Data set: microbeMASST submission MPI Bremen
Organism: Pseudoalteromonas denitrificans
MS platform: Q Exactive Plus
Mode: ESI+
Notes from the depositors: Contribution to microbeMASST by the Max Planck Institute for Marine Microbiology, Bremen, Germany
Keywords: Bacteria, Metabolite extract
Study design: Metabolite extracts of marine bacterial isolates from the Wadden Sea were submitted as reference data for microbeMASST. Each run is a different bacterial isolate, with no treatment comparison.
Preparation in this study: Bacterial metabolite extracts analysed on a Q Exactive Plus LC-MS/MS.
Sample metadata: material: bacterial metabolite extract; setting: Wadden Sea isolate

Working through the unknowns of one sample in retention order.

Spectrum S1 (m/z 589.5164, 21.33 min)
55.055 = 33 C4H7+
57.070 = 26 C4H9+
67.055 = 58 C5H7+
69.070 = 100 C5H9+
71.086 = 14 C5H11+
79.055 = 13 C6H7+
81.070 = 97 C6H9+
83.086 = 91 C6H11+
93.070 = 21 C7H9+
95.086 = 98 C7H11+
97.101 = 73 C7H13+
107.085 = 23 C8H11+
109.101 = 54 C8H13+
111.117 = 32 C8H15+
121.101 = 49 C9H13+
123.116 = 30 C9H15+
135.116 = 52 C10H15+
137.132 = 13 C10H17+
149.132 = 24 C11H17+
163.148 = 11 C12H19+
237.220 = 17 C16H29O+
589.518 = 28 C38H69O4+ (precursor)
ID: C38H69O4+; most likely C38H70O5 as [M+H-H2O]+. No structure assigned. Likely class: Glycerolipids.

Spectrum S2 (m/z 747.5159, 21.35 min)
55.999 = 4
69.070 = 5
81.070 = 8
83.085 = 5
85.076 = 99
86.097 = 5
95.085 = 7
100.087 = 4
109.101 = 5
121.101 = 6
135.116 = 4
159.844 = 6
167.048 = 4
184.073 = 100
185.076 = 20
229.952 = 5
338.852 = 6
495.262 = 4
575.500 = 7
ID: By mass alone: 121.101 C9H13+, 95.085 C7H11+, 85.076 C4H9N2+, 83.085 C6H11+, 81.070 C6H9+.

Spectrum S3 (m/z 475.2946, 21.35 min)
251.045 = 22 C12H12O4P+
307.108 = 74 C16H20O4P+
363.170 = 100 C20H28O4P+
ID: Tentatively bis(2,4-ditert-butylphenyl) hydrogen phosphate, CC(C)(C)c1ccc(OP(=O)(O)Oc2ccc(C(C)(C)C)cc2C(C)(C)C)c(C(C)(C)C)c1 (C28H43O4P, [M+H]+). Likely class: Organic phosphoric acids and derivatives.
Ranked candidates for C28H43O4P [M+H]+: bis(2,4-ditert-butylphenyl) hydrogen phosphate, CC(C)(C)c1ccc(OP(=O)(O)Oc2ccc(C(C)(C)C)cc2C(C)(C)C)c(C(C)(C)C)c1 (58%); other (42%)

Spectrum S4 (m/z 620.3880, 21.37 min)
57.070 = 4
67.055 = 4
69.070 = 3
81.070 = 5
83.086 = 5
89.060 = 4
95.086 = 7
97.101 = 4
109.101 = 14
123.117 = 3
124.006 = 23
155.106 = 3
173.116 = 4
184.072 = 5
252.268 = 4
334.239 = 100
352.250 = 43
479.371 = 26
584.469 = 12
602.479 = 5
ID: Composition C31H59NO9P+; not identified further. This scan alone may not settle the call.

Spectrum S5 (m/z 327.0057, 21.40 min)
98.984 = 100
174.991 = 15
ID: Tentative composition C9H19Cl3O4P+.

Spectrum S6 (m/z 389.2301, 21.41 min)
93.070 = 8 C7H9+
95.086 = 3
107.086 = 3
121.101 = 14 C9H13+
175.147 = 6 C13H19+
195.101 = 3
197.080 = 100 C10H13O4+
231.101 = 12 C14H15O3+
235.096 = 6 C13H15O4+
237.112 = 8 C13H17O4+
ID: C23H33O5+; most likely C23H32O5 as [M+H]+. No structure assigned.

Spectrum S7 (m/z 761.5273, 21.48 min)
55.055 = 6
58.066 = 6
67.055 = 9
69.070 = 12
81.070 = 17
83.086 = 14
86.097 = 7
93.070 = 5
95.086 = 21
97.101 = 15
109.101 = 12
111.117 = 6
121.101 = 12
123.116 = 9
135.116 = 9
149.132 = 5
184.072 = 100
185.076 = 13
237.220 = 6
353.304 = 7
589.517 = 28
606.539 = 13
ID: By mass alone: 135.116 C10H15+, 123.116 C9H15+, 121.101 C9H13+, 111.117 C8H15+, 109.101 C8H13+, 97.101 C7H13+, 95.086 C7H11+, 86.097 C5H12N+, 83.086 C6H11+, 81.070 C6H9+, 69.070 C5H9+, 67.055 C5H7+, 58.066 C3H8N+, 55.055 C4H7+.

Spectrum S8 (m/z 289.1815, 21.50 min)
67.055 = 49 C5H7+
69.070 = 15 C5H9+
81.070 = 85 C6H9+
83.086 = 20 C6H11+
93.070 = 15 C7H9+
95.086 = 100 C7H11+
97.101 = 14 C7H13+
107.085 = 28 C8H11+
109.101 = 44 C8H13+
111.080 = 10 C7H11O+
119.085 = 13 C9H11+
121.101 = 40 C9H13+
123.080 = 13 C8H11O+
123.116 = 6 C9H15+
133.100 = 11 C10H13+
147.116 = 10 C11H15+
163.148 = 8 C12H19+
187.147 = 22 C14H19+
189.162 = 28
207.174 = 15 C14H23O+ (loss of CH6O2S)
253.162 = 6 C15H25OS+ (loss of 2 H2O)
271.171 = 82 C15H27O2S+ (loss of H2O)
ID: C15H29O3S+; most likely C15H28O3S as [M+H]+. No structure assigned.

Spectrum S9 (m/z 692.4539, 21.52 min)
57.070 = 33 C4H9+
69.070 = 5 C5H9+
73.029 = 100 C3H5O2+
81.070 = 12 C6H9+
83.086 = 9 C6H11+
87.044 = 9 C4H7O2+
89.060 = 31 C4H9O2+
95.086 = 13 C7H11+
97.101 = 5 C7H13+
121.064 = 11 C8H9O+
121.101 = 3
123.117 = 5 C9H15+
133.085 = 19 C6H13O3+
147.080 = 4
165.090 = 10 C10H13O2+
184.073 = 30 C9H12O4+•
185.075 = 4
233.189 = 19 C16H25O+
277.214 = 26
339.251 = 37 C20H35O4+
353.268 = 3
551.494 = 22
ID: C35H66NO12+; most likely C35H62O12 as [M+NH4]+. No structure assigned.
Ranked candidates for C35H62O12 [M+NH4]+: CCCCCCCCc1ccc(OCCOCCOCCOCCOCCOCCOCCOCCOCCOCCC(=O)O)cc1 (18%); CCCCCCCCc1ccc(OCCOCCOCCOCCOCCOCCOCCOCCOCCOCC(=O)OC)cc1 (6%); CC(C)(C)CC(C)(C)c1ccc(OCCOCCOCCOCCOCCOCCOCCOCCOCCOCCC(=O)O)cc1 (in silico) (3%); other (73%)

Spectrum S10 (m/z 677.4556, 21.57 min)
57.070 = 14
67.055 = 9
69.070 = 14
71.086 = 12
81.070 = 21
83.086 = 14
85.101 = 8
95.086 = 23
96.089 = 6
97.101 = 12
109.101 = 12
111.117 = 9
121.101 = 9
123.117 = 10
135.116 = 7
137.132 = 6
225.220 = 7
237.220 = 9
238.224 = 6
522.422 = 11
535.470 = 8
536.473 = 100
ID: By mass alone: 137.132 C10H17+, 135.116 C10H15+, 123.117 C9H15+, 121.101 C9H13+, 111.117 C8H15+, 109.101 C8H13+, 97.101 C7H13+, 95.086 C7H11+, 85.101 C6H13+, 83.086 C6H11+, 81.070 C6H9+, 71.086 C5H11+, 69.070 C5H9+, 67.055 C5H7+, 57.070 C4H9+.

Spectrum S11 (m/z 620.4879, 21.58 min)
57.070 = 3
67.055 = 4
69.070 = 3
81.070 = 6 C6H9+
83.086 = 5 C6H11+
95.086 = 8 C7H11+
97.101 = 4 C7H13+
109.101 = 14 C8H13+
124.006 = 22 C2H6NO3S+
173.117 = 4 C9H17O3+
184.073 = 5
251.236 = 3
252.268 = 3
334.240 = 100 C17H36NO3S+
352.250 = 43 C17H38NO4S+
479.372 = 24
584.468 = 12 C34H66NO4S+ (loss of 2 H2O)
602.478 = 5 C34H68NO5S+ (loss of H2O)
ID: Tentatively Sulfobacin A, CC(C)CCCCCCCCCCCC(O)CC(=O)NC(CS(=O)(=O)O)C(O)CCCCCCCCCCCC(C)C or a related isomer (C34H69NO6S, [M+H]+). Likely class: Fatty Acyls.
Ranked candidates for C34H69NO6S [M+H]+: Sulfobacin A, CC(C)CCCCCCCCCCCC(O)CC(=O)NC(CS(=O)(=O)O)C(O)CCCCCCCCCCCC(C)C (54%); CCCCCCCCCCCCCCCC(O)C(=O)NC(CS(=O)(=O)O)C(O)CCCCCCCCCCCCCC (9%); other (37%)

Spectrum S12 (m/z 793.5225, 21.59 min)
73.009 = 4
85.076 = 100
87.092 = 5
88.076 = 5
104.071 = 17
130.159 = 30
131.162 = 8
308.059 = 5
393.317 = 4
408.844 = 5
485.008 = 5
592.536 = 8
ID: By mass alone: 130.159 C8H20N+, 104.071 C4H10NO2+, 85.076 C4H9N2+.

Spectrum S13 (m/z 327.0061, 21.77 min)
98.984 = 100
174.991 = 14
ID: Tentative composition C9H19Cl3O4P+.

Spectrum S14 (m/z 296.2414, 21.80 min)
59.050 = 100 C3H7O+
117.091 = 27 C6H13O2+
175.132 = 6
220.863 = 6
251.184 = 10 C12H27O5+ (loss of C2H7N)
272.964 = 6
ID: C14H34NO5+; most likely C14H30O5 as [M+NH4]+. No structure assigned.
Ranked candidates for C14H30O5 [M+NH4]+: CCOCC(C)OCC(C)OCC(C)OCC(C)O (27%); 2-[2-[2-(2-ethoxypropoxy)propoxy]propoxy]propan-1-ol, CCOC(C)COC(C)COC(C)COC(C)CO (8%); CCOCCCOCCCOCCCOCCCO (in silico) (3%); other (62%)

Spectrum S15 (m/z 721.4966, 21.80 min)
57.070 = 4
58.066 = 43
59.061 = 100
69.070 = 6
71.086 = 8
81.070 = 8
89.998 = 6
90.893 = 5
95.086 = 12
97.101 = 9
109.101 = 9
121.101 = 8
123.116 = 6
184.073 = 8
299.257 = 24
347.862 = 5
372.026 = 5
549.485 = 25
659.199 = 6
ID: Tentative composition C38H74O10P+. Much of the strong signal is not assigned to this ion.

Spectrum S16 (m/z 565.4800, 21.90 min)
57.070 = 22 C4H9+
67.055 = 39 C5H7+
69.070 = 50 C5H9+
71.086 = 21 C5H11+
73.029 = 49 C3H5O2+
81.070 = 66 C6H9+
83.085 = 63 C6H11+
95.086 = 100 C7H11+
97.101 = 67 C7H13+
109.101 = 56 C8H13+
111.044 = 40 C6H7O2+
121.101 = 47 C9H13+
123.117 = 23 C9H15+
127.038 = 20 C6H7O3+
135.117 = 62 C10H15+
137.132 = 19 C10H17+
149.132 = 39 C11H17+
191.000 = 38
265.252 = 38 C18H33O+
282.279 = 47
310.309 = 59
311.256 = 100 C19H35O3+
ID: C35H65O5+; most likely C35H64O5 as [M+H]+. No structure assigned. Likely class: Glycerolipids.

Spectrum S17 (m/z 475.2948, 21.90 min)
57.070 = 8 C4H9+
251.046 = 26 C12H12O4P+
307.108 = 88 C16H20O4P+
363.170 = 100 C20H28O4P+
419.234 = 3
ID: Tentatively bis(2,4-ditert-butylphenyl) hydrogen phosphate, CC(C)(C)c1ccc(OP(=O)(O)Oc2ccc(C(C)(C)C)cc2C(C)(C)C)c(C(C)(C)C)c1 (C28H43O4P, [M+H]+). Likely class: Organic phosphoric acids and derivatives.
Ranked candidates for C28H43O4P [M+H]+: bis(2,4-ditert-butylphenyl) hydrogen phosphate, CC(C)(C)c1ccc(OP(=O)(O)Oc2ccc(C(C)(C)C)cc2C(C)(C)C)c(C(C)(C)C)c1 (59%); other (41%)

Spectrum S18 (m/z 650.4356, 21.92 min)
57.070 = 9 C4H9+
58.066 = 28 C3H8N+
67.055 = 4 C5H7+
71.086 = 19 C5H11+
81.070 = 18 C6H9+
83.086 = 6 C6H11+
85.065 = 5 C5H9O+
85.101 = 6 C6H13+
95.086 = 21 C7H11+
97.101 = 9 C7H13+
109.101 = 31 C8H13+
111.117 = 6 C8H15+
123.117 = 6 C9H15+
165.127 = 4 C11H17O+
173.117 = 8 C9H17O3+
184.073 = 88 C5H15NO4P+
239.237 = 4 C16H31O+
267.267 = 4 C18H35O+
475.338 = 7
495.403 = 100 C30H55O5+
509.456 = 25 C32H61O4+
650.440 = 13 C33H65NO9P+ (precursor)
ID: Tentatively CCCCCCCCCCCCCCCC(=O)OC(COC(=O)CCCCC)COP(=O)(O)OCCNC(=O)CCCCC or a related isomer (C33H64NO9P, [M+H]+). Likely class: Glycerophospholipids.

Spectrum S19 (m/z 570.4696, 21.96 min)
69.070 = 5 C5H9+
76.040 = 100 C2H6NO2+
81.070 = 7 C6H9+
83.086 = 8 C6H11+
95.086 = 5 C7H11+
97.101 = 8 C7H13+
109.101 = 3
111.117 = 4
115.086 = 5
121.101 = 10 C9H13+
123.116 = 5 C9H15+
135.116 = 11 C10H15+
137.132 = 3
149.132 = 4 C11H17+
219.210 = 13 C16H27+
237.221 = 11 C16H29O+
312.252 = 21 C18H34NO3+
ID: C33H64NO6+; most likely C33H63NO6 as [M+H]+. No structure assigned. Likely class: Carboxylic acids and derivatives.

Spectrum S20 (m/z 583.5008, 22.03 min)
69.070 = 4
70.065 = 33 C4H8N+
89.060 = 8
97.101 = 4
115.086 = 100 C5H11N2O+
116.070 = 3
305.258 = 8 C19H33N2O+
323.269 = 13 C19H35N2O2+
324.253 = 8 C19H34NO3+
337.282 = 3
341.279 = 9 C19H37N2O3+
357.307 = 4
ID: Tentatively CCCCCCCCCCCCCCC(=O)OC(CCCCCC)CCCCCCC(=O)NC(CCCN)C(=O)O or a related isomer (C34H66N2O5, [M+H]+). Likely class: Carboxylic acids and derivatives.
Ranked candidates for C34H66N2O5 [M+H]+: CCCCCCCCCCCCCCC(=O)OC(CCCCCC)CCCCCCC(=O)NC(CCCN)C(=O)O (15%); CCCCCCCCCCCC(CC(=O)NC(CCCN)C(=O)O)OC(=O)CCCCCCCCCCCC(C)C (in silico) (5%); other (80%)

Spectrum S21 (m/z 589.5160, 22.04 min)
55.055 = 28 C4H7+
57.070 = 21 C4H9+
67.055 = 57 C5H7+
69.070 = 100 C5H9+
71.086 = 22 C5H11+
79.055 = 13 C6H7+
81.070 = 71 C6H9+
83.086 = 81 C6H11+
93.070 = 23 C7H9+
95.086 = 96 C7H11+
97.101 = 59 C7H13+
107.085 = 21 C8H11+
109.101 = 53 C8H13+
111.117 = 26 C8H15+
121.101 = 47 C9H13+
123.116 = 28 C9H15+
135.116 = 40 C10H15+
137.132 = 13 C10H17+
149.132 = 18 C11H17+
237.220 = 17 C16H29O+
335.244 = 13
589.523 = 32 C38H69O4+ (precursor)
ID: C38H69O4+; most likely C38H70O5 as [M+H-H2O]+. No structure assigned. Likely class: Glycerolipids.

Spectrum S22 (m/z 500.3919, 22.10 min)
67.055 = 8 C5H7+
67.903 = 5
69.070 = 5 C5H9+
71.086 = 4 C5H11+
81.070 = 5 C6H9+
89.060 = 7
95.086 = 7 C7H11+
97.101 = 5 C7H13+
109.101 = 40 C8H13+
135.117 = 7 C10H15+
153.127 = 6 C10H17O+
155.105 = 10 C9H15O2+
173.117 = 29 C9H17O3+
219.210 = 5 C16H27+
229.143 = 77 C12H21O4+
234.194 = 5
237.221 = 9 C16H29O+
311.257 = 100 C19H35O3+
444.271 = 17
465.354 = 34
481.903 = 5
489.716 = 4
ID: C28H54NO6+; most likely C28H50O6 as [M+NH4]+. No structure assigned. Likely class: Glycerolipids.
